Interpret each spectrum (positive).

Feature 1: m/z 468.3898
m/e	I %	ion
89.0599	100
133.0863	56
177.1125	11
195.1234	2
283.1753	6	C12H27O7+ (loss of C12H27N)
ID: Likely formula C24H50O7 ([M+NH4]+, ion C24H54NO7+). Likely class: Organooxygen compounds. RT 381 s.
Structure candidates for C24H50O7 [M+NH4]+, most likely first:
Hexaethylene glycol monododecyl ether, CCCCCCCCCCCCOCCOCCOCCOCCOCCOCCO: 0.15
CCCCCCCCCCC(C)OCCOCCOCCOCCOCCOCCO (in silico): 0.05
CCCCCCCC(CCCC)OCCOCCOCCOCCOCCOCCO: 0.04
not listed: 0.76

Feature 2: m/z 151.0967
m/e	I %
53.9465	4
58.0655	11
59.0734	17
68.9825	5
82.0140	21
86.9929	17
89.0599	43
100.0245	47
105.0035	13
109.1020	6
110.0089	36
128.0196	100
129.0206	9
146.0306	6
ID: Composition C6H15O4+; not identified further. Possibly formed in the source. Some main peaks are unassigned, so the spectrum may be mixed. RT 384 s.

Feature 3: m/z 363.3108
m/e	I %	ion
57.0705	4
89.0599	100
90.0631	4
90.9768	4
95.0855	6	C7H11+
97.0650	8	C6H9O+
99.0442	6	C5H7O2+
107.0706	9	C4H11O3+
107.9671	77
113.0599	10	C6H9O2+
115.0757	7	C6H11O2+
123.0808	8	C8H11O+
133.0863	42
134.0743	3
151.0966	17	C6H15O4+
169.0858	4
195.1231	16	C8H19O5+ (loss of C12H24)
315.9261	5
347.7971	4
ID: [M+H]+ of C20H42O5; a weak lead is 3,6,9,12-Tetraoxatetracosan-1-ol, CCCCCCCCCCCCOCCOCCOCCOCCO or something close to it. Likely class: Organooxygen compounds. RT 384 s.
Structure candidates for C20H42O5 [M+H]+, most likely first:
3,6,9,12-Tetraoxatetracosan-1-ol, CCCCCCCCCCCCOCCOCCOCCOCCO: 0.60
not listed: 0.40

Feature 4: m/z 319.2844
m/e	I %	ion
59.0498	4	C3H7O+
81.0703	4	C6H9+
89.0599	100
95.0860	5	C7H11+
97.0650	14	C6H9O+
99.0444	8	C5H7O2+
99.0805	5	C6H11O+
100.0109	4
101.0601	6	C5H9O2+
107.0701	6	C4H11O3+
107.9669	17
109.1015	4	C8H13+
111.0804	4	C7H11O+
113.0600	6	C6H9O2+
115.0754	7	C6H11O2+
123.0808	6	C8H11O+ (loss of C10H28O3)
133.0863	8
137.0966	4
139.0752	4
151.0971	30	C6H15O4+ (loss of C12H24)
ID: [M+H]+ of C18H38O4; a weak lead is Triethylene Glycol Monododecyl Ether, CCCCCCCCCCCCOCCOCCOCCO or something close to it. RT 385 s.
Structure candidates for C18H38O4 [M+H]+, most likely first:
Triethylene Glycol Monododecyl Ether, CCCCCCCCCCCCOCCOCCOCCO: 0.51
not listed: 0.49

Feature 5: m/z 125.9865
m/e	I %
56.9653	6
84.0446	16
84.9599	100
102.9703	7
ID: Probably not a sample metabolite as such: calcium adduct ion, CaC3H4NO2+. RT 385 s.

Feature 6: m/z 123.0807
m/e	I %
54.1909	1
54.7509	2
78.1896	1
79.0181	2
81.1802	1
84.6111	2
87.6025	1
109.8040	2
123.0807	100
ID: Composition C8H11O+; not identified further. A better scan would help confirm this. RT 385 s.

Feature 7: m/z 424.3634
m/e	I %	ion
57.0704	20	C4H9+
69.0701	2
71.0859	16	C5H11+
73.0652	3
85.1014	13	C6H13+
89.0599	100
90.0630	2
97.1012	3
107.9669	5
133.0862	51
151.0968	4
177.1134	3
195.1231	3
239.1487	7	C10H23O6+ (loss of C12H27N)
ID: [M+NH4]+ of C22H46O6; a weak lead is Laureth-5, CCCCCCCCCCCCOCCOCCOCCOCCOCCO or something close to it. Likely class: Organooxygen compounds. RT 389 s.
Structure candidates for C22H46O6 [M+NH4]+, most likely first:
Laureth-5, CCCCCCCCCCCCOCCOCCOCCOCCOCCO: 0.68
CCCCCC(C)CCCCCOCCOCCOCCOCCOCCO: 0.07
CCCCCCCCC(C)CCOCCOCCOCCOCCOCCO: 0.06
CCCCCCC(C)CCCCOCCOCCOCCOCCOCCO: 0.03
not listed: 0.16

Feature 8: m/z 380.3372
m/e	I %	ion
57.0704	24	C4H9+
69.0704	2
71.0859	25	C5H11+
73.0647	3
85.1013	14	C6H13+
89.0598	100
90.9771	3
91.8930	2
97.0650	4
97.1012	2
99.0438	3
107.0704	6	C4H11O3+
107.9671	3
133.0863	45
151.0963	7	C6H15O4+
177.1124	5
195.1234	25	C8H19O5+ (loss of C12H27N)
ID: [M+NH4]+ of C20H42O5; probably 3,6,9,12-Tetraoxatetracosan-1-ol, CCCCCCCCCCCCOCCOCCOCCOCCO or a near isomer. Likely class: Organooxygen compounds. RT 390 s.
Structure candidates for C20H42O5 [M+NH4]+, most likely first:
3,6,9,12-Tetraoxatetracosan-1-ol, CCCCCCCCCCCCOCCOCCOCCOCCO: 0.80
2-[2-[2-[2-(5-methylundecoxy)ethoxy]ethoxy]ethoxy]ethanol, CCCCCCC(C)CCCCOCCOCCOCCOCCO: 0.05
not listed: 0.15

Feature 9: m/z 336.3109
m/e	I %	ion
57.0704	27	C4H9+
59.0496	7	C3H7O+
69.0703	4
71.0859	25	C5H11+
73.0650	2
85.1014	20	C6H13+
89.0599	100
95.0857	3
97.0648	9	C6H9O+
99.0442	3
99.1168	2
101.0600	7	C5H9O2+
107.0708	4	C4H11O3+
107.9669	4
111.0809	3
115.0756	6	C6H11O2+
123.0806	5	C8H11O+
133.0863	23
151.0968	37	C6H15O4+ (loss of C12H27N)
152.1005	2
169.0856	3
ID: [M+NH4]+ of C18H38O4; probably Triethylene Glycol Monododecyl Ether, CCCCCCCCCCCCOCCOCCOCCO or a near isomer. RT 390 s.
Structure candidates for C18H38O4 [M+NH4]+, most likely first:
Triethylene Glycol Monododecyl Ether, CCCCCCCCCCCCOCCOCCOCCO: 0.76
2-[2-[2-(10-methylundecoxy)ethoxy]ethoxy]ethanol, CC(C)CCCCCCCCCOCCOCCOCCO: 0.03
not listed: 0.21

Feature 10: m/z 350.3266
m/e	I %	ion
57.0703	4	C4H9+
71.0859	4
89.0598	100
90.0631	2
95.0855	3
97.0649	3
107.0703	5	C4H11O3+
109.1015	6	C8H13+
123.0807	2
133.0862	17
151.0968	74	C6H15O4+ (loss of C13H29N)
152.1002	3
ID: [M+NH4]+ of C19H40O4; a weak lead is 2-[2-(2-tridecoxyethoxy)ethoxy]ethanol, CCCCCCCCCCCCCOCCOCCOCCO or something close to it. RT 405 s.
Structure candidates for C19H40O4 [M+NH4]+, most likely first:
2-[2-(2-tridecoxyethoxy)ethoxy]ethanol, CCCCCCCCCCCCCOCCOCCOCCO: 0.38
2-[2-(2-tridecan-2-yloxyethoxy)ethoxy]ethanol, CCCCCCCCCCCC(C)OCCOCCOCCO: 0.05
2-[2-[2-(11-methyldodecoxy)ethoxy]ethoxy]ethanol, CC(C)CCCCCCCCCCOCCOCCOCCO: 0.04
not listed: 0.53

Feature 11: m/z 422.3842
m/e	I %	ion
59.9570	5
78.9970	5
89.0599	100
97.0650	15	C6H9O+
99.0446	6	C5H7O2+
101.0597	7	C5H9O2+
107.9676	6
109.0652	6	C7H9O+
113.0600	9	C6H9O2+
115.0758	7	C6H11O2+
123.0806	9	C8H11O+
125.0959	5	C8H13O+
127.1209	6
133.0864	67
151.0970	7	C6H15O4+
159.9049	6
170.8142	5
177.1124	7
195.1233	54	C8H19O5+
196.1280	6
ID: Likely formula C23H48O5 ([M+NH4]+, ion C23H52NO5+). RT 405 s.
Structure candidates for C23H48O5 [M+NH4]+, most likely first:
2-[2-[2-(2-pentadecoxyethoxy)ethoxy]ethoxy]ethanol, CCCCCCCCCCCCCCCOCCOCCOCCOCCO: 0.48
not listed: 0.52

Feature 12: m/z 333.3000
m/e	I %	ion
83.0862	2
89.0599	100
95.0858	3
97.0649	12	C6H9O+
99.0439	3
101.0601	4
107.0706	5	C4H11O3+
107.9669	8
109.0649	3
111.0443	2
113.0599	4	C6H9O2+
123.0808	4
133.0863	13
149.0597	17
150.0636	17
151.0968	30	C6H15O4+ (loss of C13H26)
169.0854	3
ID: [M+H]+ of C19H40O4; a weak lead is 2-[2-(2-tridecoxyethoxy)ethoxy]ethanol, CCCCCCCCCCCCCOCCOCCOCCO or something close to it. RT 406 s.
Structure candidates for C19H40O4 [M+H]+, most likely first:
2-[2-(2-tridecoxyethoxy)ethoxy]ethanol, CCCCCCCCCCCCCOCCOCCOCCO: 0.67
2-[2-[2-(11-methyldodecoxy)ethoxy]ethoxy]ethanol, CC(C)CCCCCCCCCCOCCOCCOCCO: 0.03
not listed: 0.30

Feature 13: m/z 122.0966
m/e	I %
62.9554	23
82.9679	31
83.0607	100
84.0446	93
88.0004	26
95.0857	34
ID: Best ion formula, uncertain: C8H12N+. A better scan would help confirm this. Some main peaks are unassigned, so the spectrum may be mixed. RT 417 s.

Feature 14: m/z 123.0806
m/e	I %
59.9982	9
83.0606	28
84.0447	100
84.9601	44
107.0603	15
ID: Best ion formula, uncertain: C8H11O+. A better scan would help confirm this. Some main peaks are unassigned, so the spectrum may be mixed. RT 421 s.

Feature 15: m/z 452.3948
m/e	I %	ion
89.0599	100
90.0632	2
133.0864	70
134.0896	2
151.0968	7	C6H15O4+
177.1125	8
195.1235	5	C8H19O5+
239.1492	17	C10H23O6+
ID: [M+NH4]+ of C24H50O6; probably CCCCCCCCCCCCCCOCCOCCOCCOCCOCCO or a near isomer. RT 425 s.
Structure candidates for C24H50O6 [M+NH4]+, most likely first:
CCCCCCCCCCCCCCOCCOCCOCCOCCOCCO: 0.74
not listed: 0.26

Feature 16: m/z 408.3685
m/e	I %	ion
57.0704	3
71.0858	3
89.0599	100
90.0629	2
97.0650	3
107.0706	10	C4H11O3+
133.0864	58
151.0969	9	C6H15O4+
177.1128	8
195.1234	50	C8H19O5+
196.1266	2
ID: [M+NH4]+ of C22H46O5; a weak lead is 2-[2-[2-(2-tetradecoxyethoxy)ethoxy]ethoxy]ethanol, CCCCCCCCCCCCCCOCCOCCOCCOCCO or something close to it. Likely class: Organooxygen compounds. RT 426 s.
Structure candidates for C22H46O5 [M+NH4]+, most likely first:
2-[2-[2-(2-tetradecoxyethoxy)ethoxy]ethoxy]ethanol, CCCCCCCCCCCCCCOCCOCCOCCOCCO: 0.65
not listed: 0.35

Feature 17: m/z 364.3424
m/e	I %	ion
71.0858	3
89.0599	100
90.0632	3
97.0652	3
99.0441	2
101.0598	2
107.0703	3
113.0597	2
133.0864	17
151.0968	82	C6H15O4+
152.1003	3
ID: [M+NH4]+ of C20H42O4; a weak lead is 2-[2-(2-tetradecoxyethoxy)ethoxy]ethanol, CCCCCCCCCCCCCCOCCOCCOCCO or something close to it. Likely class: Organooxygen compounds. RT 427 s.
Structure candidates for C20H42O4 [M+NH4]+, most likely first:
2-[2-(2-tetradecoxyethoxy)ethoxy]ethanol, CCCCCCCCCCCCCCOCCOCCOCCO: 0.59
not listed: 0.41

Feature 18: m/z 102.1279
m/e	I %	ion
58.0657	4	C3H8N+ (loss of C3H8)
59.0609	11
60.0449	1
72.0812	2	C4H10N+ (loss of C2H6)
74.0968	14	C4H12N+ (loss of C2H4)
102.1279	100	C6H16N+ precursor
ID: [M+H]+ of C6H15N, probably Triethylamine, CCN(CC)CC. Likely class: Organonitrogen compounds. RT 428 s.
Structure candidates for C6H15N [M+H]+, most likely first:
Triethylamine, CCN(CC)CC: 0.72
not listed: 0.28

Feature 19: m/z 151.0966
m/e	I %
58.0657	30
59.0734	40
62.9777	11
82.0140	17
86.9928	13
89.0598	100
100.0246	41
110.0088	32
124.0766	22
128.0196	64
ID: [M+H]+ of C6H14O4, probably Triethylene glycol, OCCOCCOCCO. Some main peaks are unassigned, so the spectrum may be mixed. RT 428 s.

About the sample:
Organism or sample type: Homo sapiens
MS platform: Q Exactive
Study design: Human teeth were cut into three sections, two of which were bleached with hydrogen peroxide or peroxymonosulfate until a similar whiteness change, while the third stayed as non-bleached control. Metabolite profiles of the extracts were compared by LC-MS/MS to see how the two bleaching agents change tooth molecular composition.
Material: tooth crown (enamel and dentin)
Method: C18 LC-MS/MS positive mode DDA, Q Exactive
Treatment: hydrogen peroxide bleaching
Title: phase 3 300 human teeth samples
